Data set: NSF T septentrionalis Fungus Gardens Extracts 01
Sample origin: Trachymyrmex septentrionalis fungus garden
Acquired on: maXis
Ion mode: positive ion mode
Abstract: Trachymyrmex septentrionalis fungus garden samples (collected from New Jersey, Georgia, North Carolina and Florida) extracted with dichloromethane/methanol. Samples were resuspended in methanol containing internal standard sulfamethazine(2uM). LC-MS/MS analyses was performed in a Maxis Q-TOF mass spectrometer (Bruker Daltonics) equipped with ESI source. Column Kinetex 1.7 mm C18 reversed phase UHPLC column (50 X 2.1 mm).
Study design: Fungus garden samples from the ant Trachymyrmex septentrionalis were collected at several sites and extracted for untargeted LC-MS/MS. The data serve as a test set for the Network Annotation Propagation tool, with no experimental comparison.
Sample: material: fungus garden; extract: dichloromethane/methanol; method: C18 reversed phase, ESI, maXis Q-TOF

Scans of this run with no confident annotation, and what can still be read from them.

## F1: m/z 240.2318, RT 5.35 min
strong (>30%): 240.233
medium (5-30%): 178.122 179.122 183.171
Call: Tentative composition C15H30NO+. A better scan would help confirm this.

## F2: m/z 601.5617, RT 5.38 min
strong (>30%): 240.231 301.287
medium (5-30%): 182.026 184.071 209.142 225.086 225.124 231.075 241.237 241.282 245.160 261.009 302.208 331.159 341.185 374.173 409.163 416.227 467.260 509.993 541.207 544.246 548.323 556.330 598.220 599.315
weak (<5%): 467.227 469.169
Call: Tentative composition C34H73N4O4+. A better scan would help confirm this. (p = 0.85).
Structure candidates for C17H36N2O2 [2M+H]+, most likely first: lauramidopropyl dimethylamine oxide, CCCCCCCCCCCC(=O)NCCC[N+](C)(C)[O-], p=0.30 | not listed, p=0.70
Peaks: 302.208: C14H28N3O4+ | 301.287: C22H37+ | 245.160: C10H21N4O3+ | 240.231: C15H30NO+ | 225.124: C11H17N2O3+

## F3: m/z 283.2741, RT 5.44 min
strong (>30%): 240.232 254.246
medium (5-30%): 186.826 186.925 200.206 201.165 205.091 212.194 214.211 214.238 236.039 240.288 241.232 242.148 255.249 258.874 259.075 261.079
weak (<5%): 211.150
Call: The ion is C17H35N2O+. A better scan would help confirm this.

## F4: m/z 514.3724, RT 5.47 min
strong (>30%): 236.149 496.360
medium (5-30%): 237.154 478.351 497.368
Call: Tentative composition C28H52NO7+. A better scan would help confirm this. (p = 0.79).
Peaks: 497.368: C28H51NO6+• | 496.360: C28H50NO6+ (H2O lost) | 478.351: C28H48NO5+ (2 H2O lost) | 236.149: C10H22NO5+

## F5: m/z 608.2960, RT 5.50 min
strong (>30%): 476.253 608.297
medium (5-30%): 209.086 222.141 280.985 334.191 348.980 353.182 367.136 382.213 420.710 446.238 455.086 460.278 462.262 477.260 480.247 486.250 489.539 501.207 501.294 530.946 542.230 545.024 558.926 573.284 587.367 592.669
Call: Tentative composition C33H42N3O8+. (p = 0.52).
Peaks: 480.247: C27H34N3O5+ | 477.260: C25H37N2O7+ | 476.253: C28H34N3O4+ | 462.262: C29H36NO4+ | 382.213: C22H28N3O3+ | 334.191: C21H24N3O+

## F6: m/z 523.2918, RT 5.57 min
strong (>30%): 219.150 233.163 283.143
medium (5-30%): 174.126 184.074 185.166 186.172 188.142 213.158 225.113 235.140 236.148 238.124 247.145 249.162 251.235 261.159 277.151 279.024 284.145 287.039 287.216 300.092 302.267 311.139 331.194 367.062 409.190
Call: Tentative composition C29H39N4O5+. (p = 0.57).
Peaks: 409.190: C27H25N2O2+ | 311.139: C18H19N2O3+ | 287.039: C12H7N4O5+ | 283.143: C17H19N2O2+ | 277.151: C10H21N4O5+ | 261.159: C15H21N2O2+ | 247.145: C14H19N2O2+ | 235.140: C8H19N4O4+

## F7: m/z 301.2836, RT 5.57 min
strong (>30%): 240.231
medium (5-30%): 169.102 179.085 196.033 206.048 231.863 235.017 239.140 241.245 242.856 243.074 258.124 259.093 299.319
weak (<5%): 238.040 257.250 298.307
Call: Tentative composition C17H37N2O2+. A better scan would help confirm this. (p = 0.54).
Structure candidates for C17H36N2O2 [M+H]+, most likely first: lauramidopropyl dimethylamine oxide, CCCCCCCCCCCC(=O)NCCC[N+](C)(C)[O-], p=0.33 | not listed, p=0.67
Peaks: 240.231: C15H30NO+ (C2H7NO lost)

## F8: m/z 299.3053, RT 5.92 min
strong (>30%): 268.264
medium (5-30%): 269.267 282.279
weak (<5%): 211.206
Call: [M+H]+ of C18H38N2O; a weak lead is N-[3-(methylamino)propyl]tetradecanamide, CCCCCCCCCCCCCC(=O)NCCCNC or something close to it. (p = 0.50).
Structure candidates for C18H38N2O [M+H]+, most likely first: N-[3-(methylamino)propyl]tetradecanamide, CCCCCCCCCCCCCC(=O)NCCCNC, p=0.50 | not listed, p=0.50
Peaks: 282.279: C18H36NO+ (NH3 lost) | 268.264: C17H34NO+ (CH5N lost) | 211.206: C14H27O+ (C4H12N2 lost)
